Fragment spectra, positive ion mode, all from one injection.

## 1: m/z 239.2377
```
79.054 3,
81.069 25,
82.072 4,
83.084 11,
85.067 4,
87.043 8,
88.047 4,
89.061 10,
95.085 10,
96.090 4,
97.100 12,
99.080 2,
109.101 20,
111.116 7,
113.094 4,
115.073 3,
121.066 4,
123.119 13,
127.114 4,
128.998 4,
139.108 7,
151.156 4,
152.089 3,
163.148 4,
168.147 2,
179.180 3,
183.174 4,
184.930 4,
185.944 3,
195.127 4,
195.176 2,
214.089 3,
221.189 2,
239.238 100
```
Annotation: Best ion formula, uncertain: C16H31O+. Eluted at 4.4 min.

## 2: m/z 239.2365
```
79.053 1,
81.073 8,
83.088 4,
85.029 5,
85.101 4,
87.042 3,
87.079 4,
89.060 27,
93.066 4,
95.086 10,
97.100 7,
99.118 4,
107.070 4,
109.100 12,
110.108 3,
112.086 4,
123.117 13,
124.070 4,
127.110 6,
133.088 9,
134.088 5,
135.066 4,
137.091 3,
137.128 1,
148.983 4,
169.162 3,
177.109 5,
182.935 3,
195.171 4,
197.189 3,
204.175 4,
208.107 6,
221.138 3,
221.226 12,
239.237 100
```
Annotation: Best ion formula, uncertain: C16H31O+. Eluted at 4.4 min.

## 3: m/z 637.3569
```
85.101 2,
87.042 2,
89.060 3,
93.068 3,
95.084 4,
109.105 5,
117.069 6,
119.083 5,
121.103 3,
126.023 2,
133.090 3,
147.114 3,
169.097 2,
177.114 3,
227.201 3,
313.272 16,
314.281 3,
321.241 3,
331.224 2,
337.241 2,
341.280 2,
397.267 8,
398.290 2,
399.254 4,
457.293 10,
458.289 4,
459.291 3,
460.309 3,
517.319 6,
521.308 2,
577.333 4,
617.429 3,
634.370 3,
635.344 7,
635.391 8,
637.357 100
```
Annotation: Neutral losses: C2H4O2 to 577.333, C6H12O6 to 457.293. By mass alone: 117.069 C9H9+, 89.060 C4H9O2+, 85.101 C6H13+. Commonly read as 89.060 (polyethylene glycol unit), though other structures fit. Eluted at 4.4 min.

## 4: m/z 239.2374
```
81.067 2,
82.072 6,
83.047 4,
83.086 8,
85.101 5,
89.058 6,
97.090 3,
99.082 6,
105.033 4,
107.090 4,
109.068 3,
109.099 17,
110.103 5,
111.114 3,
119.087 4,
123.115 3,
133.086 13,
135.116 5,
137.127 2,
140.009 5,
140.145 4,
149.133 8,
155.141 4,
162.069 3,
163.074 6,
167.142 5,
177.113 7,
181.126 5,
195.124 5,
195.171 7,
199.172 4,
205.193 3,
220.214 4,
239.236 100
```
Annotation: Best ion formula, uncertain: C16H31O+. Eluted at 4.5 min.

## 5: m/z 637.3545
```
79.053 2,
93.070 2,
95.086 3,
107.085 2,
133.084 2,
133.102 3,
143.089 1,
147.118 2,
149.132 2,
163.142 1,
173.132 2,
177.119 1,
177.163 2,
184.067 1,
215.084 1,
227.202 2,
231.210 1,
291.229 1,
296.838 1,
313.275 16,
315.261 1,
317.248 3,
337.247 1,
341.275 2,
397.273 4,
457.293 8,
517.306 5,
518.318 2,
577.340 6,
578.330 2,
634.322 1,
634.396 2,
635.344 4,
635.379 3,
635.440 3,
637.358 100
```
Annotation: Neutral losses: C6H12O6 to 457.293. By mass alone: 173.132 C13H17+, 149.132 C11H17+, 147.118 C11H15+, 133.102 C10H13+, 107.085 C8H11+, 95.086 C7H11+, 93.070 C7H9+. Eluted at 4.5 min.

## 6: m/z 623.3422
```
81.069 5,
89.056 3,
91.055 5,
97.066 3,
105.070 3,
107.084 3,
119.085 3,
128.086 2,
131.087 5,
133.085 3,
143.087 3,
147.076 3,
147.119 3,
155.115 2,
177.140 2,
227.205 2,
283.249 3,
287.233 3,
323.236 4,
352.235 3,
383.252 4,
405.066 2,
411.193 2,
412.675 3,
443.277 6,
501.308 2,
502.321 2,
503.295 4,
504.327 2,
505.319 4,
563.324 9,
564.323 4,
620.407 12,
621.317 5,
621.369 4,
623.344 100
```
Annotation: Best ion formula, uncertain: C33H51O11+. Eluted at 4.5 min.

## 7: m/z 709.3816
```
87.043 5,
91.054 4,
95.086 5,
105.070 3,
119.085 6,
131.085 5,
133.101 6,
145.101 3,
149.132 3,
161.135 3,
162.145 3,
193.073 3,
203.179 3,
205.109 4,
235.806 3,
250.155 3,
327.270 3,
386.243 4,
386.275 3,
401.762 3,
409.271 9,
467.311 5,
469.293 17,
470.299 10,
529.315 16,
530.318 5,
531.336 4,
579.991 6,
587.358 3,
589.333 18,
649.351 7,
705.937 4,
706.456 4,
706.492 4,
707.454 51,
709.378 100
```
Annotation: Neutral losses: C6H12O6 to 529.315. By mass alone: 149.132 C11H17+, 145.101 C11H13+, 133.101 C10H13+, 131.085 C10H11+, 105.070 C8H9+, 95.086 C7H11+, 91.054 C7H7+. Eluted at 4.5 min.

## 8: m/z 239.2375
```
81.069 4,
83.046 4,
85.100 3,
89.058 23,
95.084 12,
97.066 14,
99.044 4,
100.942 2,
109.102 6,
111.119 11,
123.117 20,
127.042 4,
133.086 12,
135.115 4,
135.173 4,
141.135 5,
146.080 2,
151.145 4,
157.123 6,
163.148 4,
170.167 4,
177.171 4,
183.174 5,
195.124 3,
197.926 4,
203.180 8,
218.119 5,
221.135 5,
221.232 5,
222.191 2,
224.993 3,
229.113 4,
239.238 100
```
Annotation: Best ion formula, uncertain: C16H31O+. Eluted at 4.5 min.

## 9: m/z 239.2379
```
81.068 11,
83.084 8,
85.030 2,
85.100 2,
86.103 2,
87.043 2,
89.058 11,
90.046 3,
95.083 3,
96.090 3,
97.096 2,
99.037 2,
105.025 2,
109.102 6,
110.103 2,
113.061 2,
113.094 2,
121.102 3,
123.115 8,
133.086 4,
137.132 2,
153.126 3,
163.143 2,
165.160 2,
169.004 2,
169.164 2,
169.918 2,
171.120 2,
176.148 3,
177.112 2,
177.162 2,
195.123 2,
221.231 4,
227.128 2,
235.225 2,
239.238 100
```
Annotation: Best ion formula, uncertain: C16H31O+. A better scan would help confirm this. Eluted at 4.5 min.

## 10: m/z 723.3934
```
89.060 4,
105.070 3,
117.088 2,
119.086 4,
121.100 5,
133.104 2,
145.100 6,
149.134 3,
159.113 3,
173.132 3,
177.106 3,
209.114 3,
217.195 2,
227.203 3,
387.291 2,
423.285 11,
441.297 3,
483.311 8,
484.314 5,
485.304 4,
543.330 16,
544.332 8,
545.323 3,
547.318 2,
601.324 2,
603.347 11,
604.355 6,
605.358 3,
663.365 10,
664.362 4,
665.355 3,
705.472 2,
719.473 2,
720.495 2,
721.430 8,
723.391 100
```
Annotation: Neutral losses: C6H12O6 to 543.330. By mass alone: 119.086 C9H11+, 105.070 C8H9+, 89.060 C4H9O2+. Commonly read as 89.060 (polyethylene glycol unit), though other structures fit. Eluted at 4.5 min.

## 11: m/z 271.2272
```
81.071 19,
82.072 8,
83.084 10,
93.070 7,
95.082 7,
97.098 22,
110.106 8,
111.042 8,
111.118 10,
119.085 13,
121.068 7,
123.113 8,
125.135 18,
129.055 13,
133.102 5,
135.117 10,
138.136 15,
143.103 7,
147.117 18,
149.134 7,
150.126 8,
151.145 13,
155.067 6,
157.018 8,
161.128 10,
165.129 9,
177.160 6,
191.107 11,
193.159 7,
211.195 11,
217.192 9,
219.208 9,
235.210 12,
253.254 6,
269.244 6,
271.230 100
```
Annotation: Unknown. Eluted at 4.5 min.

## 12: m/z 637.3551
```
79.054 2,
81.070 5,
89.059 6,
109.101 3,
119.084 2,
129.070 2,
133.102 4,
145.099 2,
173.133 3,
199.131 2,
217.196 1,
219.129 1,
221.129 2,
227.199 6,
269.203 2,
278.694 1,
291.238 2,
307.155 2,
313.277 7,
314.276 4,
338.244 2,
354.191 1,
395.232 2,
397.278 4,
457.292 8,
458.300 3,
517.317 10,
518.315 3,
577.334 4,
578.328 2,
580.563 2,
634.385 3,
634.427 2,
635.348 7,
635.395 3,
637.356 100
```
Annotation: Neutral losses: C2H4O2 to 577.334, C6H12O6 to 457.292. By mass alone: 173.133 C13H17+, 133.102 C10H13+, 129.070 C10H9+, 109.101 C8H13+, 89.059 C4H9O2+, 81.070 C6H9+, 79.054 C6H7+. Commonly read as 89.059 (polyethylene glycol unit), though other structures fit. Eluted at 4.5 min.

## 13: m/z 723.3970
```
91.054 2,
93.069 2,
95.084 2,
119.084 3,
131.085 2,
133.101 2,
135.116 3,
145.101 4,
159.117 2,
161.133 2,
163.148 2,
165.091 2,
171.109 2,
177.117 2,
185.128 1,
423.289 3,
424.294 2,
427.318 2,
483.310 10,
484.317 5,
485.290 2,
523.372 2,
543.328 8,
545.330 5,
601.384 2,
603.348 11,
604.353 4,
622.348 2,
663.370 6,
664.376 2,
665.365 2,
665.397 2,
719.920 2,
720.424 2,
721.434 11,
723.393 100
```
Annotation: By mass alone: 163.148 C12H19+, 161.133 C12H17+, 159.117 C12H15+, 145.101 C11H13+, 135.116 C10H15+, 133.101 C10H13+, 131.085 C10H11+, 91.054 C7H7+. Commonly read as 91.054 (benzyl or tropylium), though other structures fit. Eluted at 4.5 min.

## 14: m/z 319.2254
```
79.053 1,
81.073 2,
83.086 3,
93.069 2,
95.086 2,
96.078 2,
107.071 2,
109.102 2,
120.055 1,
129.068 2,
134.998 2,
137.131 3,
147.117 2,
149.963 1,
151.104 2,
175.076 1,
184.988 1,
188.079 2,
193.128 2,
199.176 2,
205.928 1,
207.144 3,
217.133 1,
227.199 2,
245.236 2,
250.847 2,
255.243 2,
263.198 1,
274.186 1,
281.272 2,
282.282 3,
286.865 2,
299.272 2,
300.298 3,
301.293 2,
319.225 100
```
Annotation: Best ion formula, uncertain: C20H31O3+. A better scan would help confirm this. Eluted at 4.5 min.

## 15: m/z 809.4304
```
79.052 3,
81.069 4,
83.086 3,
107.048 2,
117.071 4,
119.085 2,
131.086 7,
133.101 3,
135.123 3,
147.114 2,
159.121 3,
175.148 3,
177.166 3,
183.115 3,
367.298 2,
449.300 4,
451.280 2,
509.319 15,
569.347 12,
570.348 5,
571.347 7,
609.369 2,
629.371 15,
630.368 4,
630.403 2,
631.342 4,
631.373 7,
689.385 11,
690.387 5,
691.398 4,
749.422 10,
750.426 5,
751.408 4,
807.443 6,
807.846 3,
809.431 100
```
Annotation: By mass alone: 133.101 C10H13+, 131.086 C10H11+, 119.085 C9H11+, 117.071 C9H9+, 83.086 C6H11+, 81.069 C6H9+. Eluted at 4.5 min.

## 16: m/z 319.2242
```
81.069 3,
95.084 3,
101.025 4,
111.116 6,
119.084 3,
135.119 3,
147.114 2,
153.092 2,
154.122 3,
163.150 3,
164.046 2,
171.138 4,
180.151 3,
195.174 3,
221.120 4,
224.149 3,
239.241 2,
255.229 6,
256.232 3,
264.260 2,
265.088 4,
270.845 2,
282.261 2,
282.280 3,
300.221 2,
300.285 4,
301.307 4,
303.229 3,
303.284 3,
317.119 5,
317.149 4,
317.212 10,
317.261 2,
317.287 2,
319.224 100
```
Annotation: Ion formula C18H32NaO3+; adduct and structure open. Another ion of the same compound would help confirm this. Eluted at 4.5 min.

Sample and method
Mass spectrometer: maXis
Sample: method: RP C18 LC-MS/MS positive, maXis qTOF; run type: blank
Data set: AMG 500 antibiotics 09222016
